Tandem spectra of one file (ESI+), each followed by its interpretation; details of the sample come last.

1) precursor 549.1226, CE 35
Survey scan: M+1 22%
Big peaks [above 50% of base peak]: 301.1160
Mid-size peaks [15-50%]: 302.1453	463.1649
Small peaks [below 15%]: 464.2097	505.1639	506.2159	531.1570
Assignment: Best ion formula, uncertain: C25H25O14+. A better scan would help confirm this. Much of the strong signal is not assigned to this ion. Elutes at 50.8 min.

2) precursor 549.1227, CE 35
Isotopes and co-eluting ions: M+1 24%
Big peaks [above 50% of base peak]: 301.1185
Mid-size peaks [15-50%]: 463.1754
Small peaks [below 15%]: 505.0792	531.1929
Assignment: Best ion formula, uncertain: C25H25O14+. A better scan would help confirm this. Much of the strong signal is not assigned to this ion. Elutes at 50.8 min.

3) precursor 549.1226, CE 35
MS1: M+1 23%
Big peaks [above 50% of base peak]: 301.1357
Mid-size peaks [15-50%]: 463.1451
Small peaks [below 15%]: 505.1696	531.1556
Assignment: Best ion formula, uncertain: C25H25O14+. A better scan would help confirm this. Much of the strong signal is not assigned to this ion. Elutes at 50.7 min.

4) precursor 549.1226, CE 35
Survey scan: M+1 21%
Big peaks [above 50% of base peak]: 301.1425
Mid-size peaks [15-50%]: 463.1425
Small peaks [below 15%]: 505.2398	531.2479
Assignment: Best ion formula, uncertain: C25H25O14+. A better scan would help confirm this. Estimated probability 0.85. Elutes at 50.7 min.
Fragment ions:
- 301.1425 C18H21O4+
Chance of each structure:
- 0.12 Peonidin 3-(6''-malonyl-glucoside), COc1cc(-c2[o+]c3cc(O)cc(O)c3cc2OC2OC(COC(=O)CC(=O)O)C(O)C(O)C2O)ccc1O as [M]+
- 0.04 Luteolin 4'-methyl ether 7-(6''-malonylglucoside), COc1ccc(-c2cc(=O)c3c(O)cc(OC4OC(COC(=O)CC(=O)O)C(O)C(O)C4O)cc3o2)cc1O as [M+H]+
- 0.04 Chrysoeriol 7-O-(6''-malonyl-glucoside), COc1cc(-c2cc(=O)c3c(O)cc(OC4OC(COC(=O)CC(=O)O)C(O)C(O)C4O)cc3o2)ccc1O as [M+H]+
- 0.03 COc1c(OC2OC(COC(=O)CC(=O)O)C(O)C(O)C2O)cc2occ(-c3ccc(O)cc3)c(=O)c2c1O as [M+H]+
- 0.77 not listed

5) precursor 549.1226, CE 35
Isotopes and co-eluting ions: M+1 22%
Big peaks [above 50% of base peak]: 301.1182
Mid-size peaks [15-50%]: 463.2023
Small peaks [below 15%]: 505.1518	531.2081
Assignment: Best ion formula, uncertain: C25H25O14+. A better scan would help confirm this. Much of the strong signal is not assigned to this ion. Elutes at 50.9 min.

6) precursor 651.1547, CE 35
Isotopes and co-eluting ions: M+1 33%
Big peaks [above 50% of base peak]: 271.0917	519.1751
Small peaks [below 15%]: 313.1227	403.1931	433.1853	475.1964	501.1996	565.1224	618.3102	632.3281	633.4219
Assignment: The ion is C29H31O17+. A better scan would help confirm this. Much of the strong signal is not assigned to this ion. Elutes at 50.8 min.

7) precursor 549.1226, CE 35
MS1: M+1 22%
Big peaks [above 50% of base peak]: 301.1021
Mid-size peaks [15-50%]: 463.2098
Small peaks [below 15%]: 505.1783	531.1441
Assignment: Best ion formula, uncertain: C25H25O14+. A better scan would help confirm this. Estimated probability 0.85. Elutes at 50.8 min.
Fragment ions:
- 301.1021 C24H13+
Chance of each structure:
- 0.12 Peonidin 3-(6''-malonyl-glucoside), COc1cc(-c2[o+]c3cc(O)cc(O)c3cc2OC2OC(COC(=O)CC(=O)O)C(O)C(O)C2O)ccc1O as [M]+
- 0.04 Luteolin 4'-methyl ether 7-(6''-malonylglucoside), COc1ccc(-c2cc(=O)c3c(O)cc(OC4OC(COC(=O)CC(=O)O)C(O)C(O)C4O)cc3o2)cc1O as [M+H]+
- 0.04 Chrysoeriol 7-O-(6''-malonyl-glucoside), COc1cc(-c2cc(=O)c3c(O)cc(OC4OC(COC(=O)CC(=O)O)C(O)C(O)C4O)cc3o2)ccc1O as [M+H]+
- 0.03 COc1c(OC2OC(COC(=O)CC(=O)O)C(O)C(O)C2O)cc2occ(-c3ccc(O)cc3)c(=O)c2c1O as [M+H]+
- 0.77 not listed

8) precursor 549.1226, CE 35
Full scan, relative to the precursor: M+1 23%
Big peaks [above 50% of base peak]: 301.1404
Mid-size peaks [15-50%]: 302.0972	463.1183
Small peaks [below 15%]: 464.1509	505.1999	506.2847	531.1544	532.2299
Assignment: Candidate ion formulas, none certain: C19H26N4O13P+ (78% of fragment height). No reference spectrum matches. Elutes at 50.6 min.

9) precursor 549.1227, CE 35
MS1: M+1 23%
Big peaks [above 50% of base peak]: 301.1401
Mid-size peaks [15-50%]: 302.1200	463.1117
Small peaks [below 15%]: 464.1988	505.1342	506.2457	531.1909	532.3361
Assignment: Candidate ion formulas, none certain: C19H26N4O13P+ (75% of fragment height). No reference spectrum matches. Elutes at 50.5 min.

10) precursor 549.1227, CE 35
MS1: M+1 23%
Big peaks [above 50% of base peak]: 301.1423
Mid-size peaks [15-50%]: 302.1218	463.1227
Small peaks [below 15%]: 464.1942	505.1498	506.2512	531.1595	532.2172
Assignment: Best ion formula, uncertain: C25H25O14+. A better scan would help confirm this. Estimated probability 0.85. Elutes at 50.8 min.
Fragment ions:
- 463.1227 C22H23O11+ (C3H2O3 lost)
- 301.1423 C18H21O4+
Chance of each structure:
- 0.12 Peonidin 3-(6''-malonyl-glucoside), COc1cc(-c2[o+]c3cc(O)cc(O)c3cc2OC2OC(COC(=O)CC(=O)O)C(O)C(O)C2O)ccc1O as [M]+
- 0.04 Luteolin 4'-methyl ether 7-(6''-malonylglucoside), COc1ccc(-c2cc(=O)c3c(O)cc(OC4OC(COC(=O)CC(=O)O)C(O)C(O)C4O)cc3o2)cc1O as [M+H]+
- 0.04 Chrysoeriol 7-O-(6''-malonyl-glucoside), COc1cc(-c2cc(=O)c3c(O)cc(OC4OC(COC(=O)CC(=O)O)C(O)C(O)C4O)cc3o2)ccc1O as [M+H]+
- 0.03 COc1c(OC2OC(COC(=O)CC(=O)O)C(O)C(O)C2O)cc2occ(-c3ccc(O)cc3)c(=O)c2c1O as [M+H]+
- 0.77 not listed

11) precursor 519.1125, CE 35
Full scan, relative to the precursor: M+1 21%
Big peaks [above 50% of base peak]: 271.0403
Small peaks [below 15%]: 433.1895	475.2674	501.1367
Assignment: Best ion formula, uncertain: C24H23O13+. A better scan would help confirm this. Elutes at 50.4 min.

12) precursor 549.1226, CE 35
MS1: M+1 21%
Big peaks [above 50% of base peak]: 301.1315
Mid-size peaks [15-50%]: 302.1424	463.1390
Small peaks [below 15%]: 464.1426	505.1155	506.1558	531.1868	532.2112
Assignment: Best ion formula, uncertain: C25H25O14+. A better scan would help confirm this. Much of the strong signal is not assigned to this ion. Elutes at 50.7 min.

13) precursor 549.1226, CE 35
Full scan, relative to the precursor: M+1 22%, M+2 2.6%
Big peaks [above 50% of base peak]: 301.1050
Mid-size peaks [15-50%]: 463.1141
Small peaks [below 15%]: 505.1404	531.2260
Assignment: Best ion formula, uncertain: C25H25O14+. A better scan would help confirm this. Elutes at 50.7 min.

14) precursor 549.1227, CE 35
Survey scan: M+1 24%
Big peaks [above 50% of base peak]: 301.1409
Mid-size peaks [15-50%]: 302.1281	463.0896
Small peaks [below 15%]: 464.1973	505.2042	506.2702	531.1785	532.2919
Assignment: Best ion formula, uncertain: C25H25O14+. A better scan would help confirm this. Elutes at 50.8 min.

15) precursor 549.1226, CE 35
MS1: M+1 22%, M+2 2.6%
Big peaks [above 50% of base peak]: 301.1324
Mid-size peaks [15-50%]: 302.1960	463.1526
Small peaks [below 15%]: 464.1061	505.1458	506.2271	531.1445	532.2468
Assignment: Best ion formula, uncertain: C25H25O14+. A better scan would help confirm this. Much of the strong signal is not assigned to this ion. Elutes at 50.7 min.

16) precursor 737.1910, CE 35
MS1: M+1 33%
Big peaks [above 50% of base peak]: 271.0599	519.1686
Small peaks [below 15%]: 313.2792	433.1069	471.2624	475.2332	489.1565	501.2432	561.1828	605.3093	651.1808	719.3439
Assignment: Candidate ion formulas, none certain: C27H38N4O18P+ (87% of fragment height). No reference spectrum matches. Elutes at 50.5 min.

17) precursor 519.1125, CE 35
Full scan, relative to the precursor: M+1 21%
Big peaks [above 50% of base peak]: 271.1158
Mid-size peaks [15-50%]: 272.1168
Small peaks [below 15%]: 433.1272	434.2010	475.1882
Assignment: Best ion formula, uncertain: C24H23O13+. A better scan would help confirm this. Elutes at 50.4 min.

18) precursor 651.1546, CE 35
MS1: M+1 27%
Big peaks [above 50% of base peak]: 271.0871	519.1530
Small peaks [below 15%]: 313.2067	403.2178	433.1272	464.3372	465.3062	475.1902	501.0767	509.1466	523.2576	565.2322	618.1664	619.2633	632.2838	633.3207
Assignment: Candidate ion formulas, none certain: C23H32N4O16P+ (74% of fragment height). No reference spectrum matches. Elutes at 50.6 min.

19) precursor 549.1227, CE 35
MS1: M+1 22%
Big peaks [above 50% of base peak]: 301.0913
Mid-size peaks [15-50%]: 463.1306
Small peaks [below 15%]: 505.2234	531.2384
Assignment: Best ion formula, uncertain: C25H25O14+. A better scan would help confirm this. Estimated probability 0.85. Elutes at 50.8 min.
Fragment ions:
- 301.0913 C13H17O8+
Chance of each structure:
- 0.12 Peonidin 3-(6''-malonyl-glucoside), COc1cc(-c2[o+]c3cc(O)cc(O)c3cc2OC2OC(COC(=O)CC(=O)O)C(O)C(O)C2O)ccc1O as [M]+
- 0.04 Luteolin 4'-methyl ether 7-(6''-malonylglucoside), COc1ccc(-c2cc(=O)c3c(O)cc(OC4OC(COC(=O)CC(=O)O)C(O)C(O)C4O)cc3o2)cc1O as [M+H]+
- 0.04 Chrysoeriol 7-O-(6''-malonyl-glucoside), COc1cc(-c2cc(=O)c3c(O)cc(OC4OC(COC(=O)CC(=O)O)C(O)C(O)C4O)cc3o2)ccc1O as [M+H]+
- 0.03 COc1c(OC2OC(COC(=O)CC(=O)O)C(O)C(O)C2O)cc2occ(-c3ccc(O)cc3)c(=O)c2c1O as [M+H]+
- 0.77 not listed

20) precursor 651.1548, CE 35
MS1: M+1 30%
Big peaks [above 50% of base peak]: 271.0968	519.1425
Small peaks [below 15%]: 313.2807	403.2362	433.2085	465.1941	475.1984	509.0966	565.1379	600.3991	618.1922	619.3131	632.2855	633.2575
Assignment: Candidate ion formulas, none certain: C21H37N2O17P2+ (78% of fragment height). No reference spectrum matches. Elutes at 50.6 min.

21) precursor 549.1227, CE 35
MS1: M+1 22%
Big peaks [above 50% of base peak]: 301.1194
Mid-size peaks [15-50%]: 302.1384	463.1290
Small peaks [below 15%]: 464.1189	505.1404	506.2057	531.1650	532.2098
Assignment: Best ion formula, uncertain: C25H25O14+. A better scan would help confirm this. Elutes at 50.8 min.

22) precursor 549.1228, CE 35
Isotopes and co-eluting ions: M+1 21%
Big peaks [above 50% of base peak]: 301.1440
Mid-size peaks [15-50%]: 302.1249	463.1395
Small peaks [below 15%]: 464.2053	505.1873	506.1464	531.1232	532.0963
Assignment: Candidate ion formulas, none certain: C30H21N4O5S+ (72% of fragment height). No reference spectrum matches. Elutes at 50.5 min.

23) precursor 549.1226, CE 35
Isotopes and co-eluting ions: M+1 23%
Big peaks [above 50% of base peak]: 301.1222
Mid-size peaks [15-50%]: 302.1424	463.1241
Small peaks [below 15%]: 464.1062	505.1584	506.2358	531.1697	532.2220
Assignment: Best ion formula, uncertain: C25H25O14+. A better scan would help confirm this. Estimated probability 0.85. Elutes at 50.7 min.
Fragment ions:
- 463.1241 C22H23O11+ (C3H2O3 lost)
- 301.1222 C21H17O2+
Chance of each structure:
- 0.12 Peonidin 3-(6''-malonyl-glucoside), COc1cc(-c2[o+]c3cc(O)cc(O)c3cc2OC2OC(COC(=O)CC(=O)O)C(O)C(O)C2O)ccc1O as [M]+
- 0.04 Luteolin 4'-methyl ether 7-(6''-malonylglucoside), COc1ccc(-c2cc(=O)c3c(O)cc(OC4OC(COC(=O)CC(=O)O)C(O)C(O)C4O)cc3o2)cc1O as [M+H]+
- 0.04 Chrysoeriol 7-O-(6''-malonyl-glucoside), COc1cc(-c2cc(=O)c3c(O)cc(OC4OC(COC(=O)CC(=O)O)C(O)C(O)C4O)cc3o2)ccc1O as [M+H]+
- 0.03 COc1c(OC2OC(COC(=O)CC(=O)O)C(O)C(O)C2O)cc2occ(-c3ccc(O)cc3)c(=O)c2c1O as [M+H]+
- 0.77 not listed

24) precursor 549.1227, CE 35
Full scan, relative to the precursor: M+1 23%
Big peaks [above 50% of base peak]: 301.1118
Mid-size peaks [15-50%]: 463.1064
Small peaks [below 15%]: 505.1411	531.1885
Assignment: Best ion formula, uncertain: C25H25O14+. A better scan would help confirm this. Elutes at 50.8 min.

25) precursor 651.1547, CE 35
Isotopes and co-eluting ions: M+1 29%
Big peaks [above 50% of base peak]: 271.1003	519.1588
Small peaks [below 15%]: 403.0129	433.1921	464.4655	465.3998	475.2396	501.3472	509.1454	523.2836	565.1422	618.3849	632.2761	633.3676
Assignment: Candidate ion formulas, none certain: C23H32N4O16P+ (67% of fragment height). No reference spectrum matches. Elutes at 50.7 min.

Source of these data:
Listed for the study as a whole: Petroselinum crispum, blank sample
Acquired on: LTQ-FT (Thermo Fisher Scientific)
Sample: cultivar: Paramount; treatment: cultivation shelf grown, 34S labeled; tissue: shoot; organism: Petroselinum crispum
Title: LC-MS analysis of parsley
